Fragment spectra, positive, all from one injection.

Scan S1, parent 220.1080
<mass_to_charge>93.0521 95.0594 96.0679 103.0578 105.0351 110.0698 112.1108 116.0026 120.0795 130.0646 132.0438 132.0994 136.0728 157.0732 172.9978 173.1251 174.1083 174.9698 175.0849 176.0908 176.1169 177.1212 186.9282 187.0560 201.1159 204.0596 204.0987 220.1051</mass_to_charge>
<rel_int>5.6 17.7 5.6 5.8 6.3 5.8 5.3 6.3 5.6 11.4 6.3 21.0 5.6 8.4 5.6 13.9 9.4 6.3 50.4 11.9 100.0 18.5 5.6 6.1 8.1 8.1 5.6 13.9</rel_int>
Best ion formula, uncertain: C11H14N3O2+. Elutes at 0.8 min.
Assigned peaks: 220.1051 precursor; 176.1169 C10H14N3+ (loss of CO2); 175.0849 C10H11N2O+ (loss of CH3NO); 132.0438 C8H6NO+ (loss of C3H8N2O); 130.0646 C9H8N+ (loss of C2H6N2O2); 120.0795 C8H10N+; 110.0698 C5H8N3+; 95.0594 C5H7N2+

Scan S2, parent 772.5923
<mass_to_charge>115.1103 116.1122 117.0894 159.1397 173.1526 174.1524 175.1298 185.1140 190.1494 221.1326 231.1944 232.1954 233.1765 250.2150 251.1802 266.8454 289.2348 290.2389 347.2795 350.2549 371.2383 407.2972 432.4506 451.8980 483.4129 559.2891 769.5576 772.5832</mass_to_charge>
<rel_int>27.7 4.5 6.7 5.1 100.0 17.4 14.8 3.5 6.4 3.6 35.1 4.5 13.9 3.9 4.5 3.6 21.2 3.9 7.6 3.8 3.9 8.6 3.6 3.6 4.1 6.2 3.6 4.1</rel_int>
Best ion formula, uncertain: C40H83O13+. What was isolated is the M+1 isotope of that ion. Elutes at 7.5 min.

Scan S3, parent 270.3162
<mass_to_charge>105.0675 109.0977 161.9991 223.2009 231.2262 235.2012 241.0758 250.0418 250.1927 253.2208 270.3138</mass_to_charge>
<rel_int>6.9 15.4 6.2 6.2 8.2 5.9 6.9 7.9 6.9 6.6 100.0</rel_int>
Best ion formula, uncertain: C18H40N+. Elutes at 5.4 min.

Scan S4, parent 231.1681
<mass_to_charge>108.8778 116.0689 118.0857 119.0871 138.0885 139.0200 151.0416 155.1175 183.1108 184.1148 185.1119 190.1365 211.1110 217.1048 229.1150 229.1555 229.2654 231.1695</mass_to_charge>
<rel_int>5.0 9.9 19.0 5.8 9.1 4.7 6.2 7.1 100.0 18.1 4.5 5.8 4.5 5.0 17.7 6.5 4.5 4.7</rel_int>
Best ion formula, uncertain: C11H23N2O3+. A better scan would help confirm this. Elutes at 1.7 min.
Assigned peaks: 231.1695 precursor; 183.1108 C9H15N2O2+ (loss of C2H8O); 155.1175 C8H15N2O+ (loss of C3H8O2); 118.0857 C5H12NO2+; 116.0689 C5H10NO2+

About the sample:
Source: Homo sapiens
Acquired on: maXis
Material: skin swab
Project: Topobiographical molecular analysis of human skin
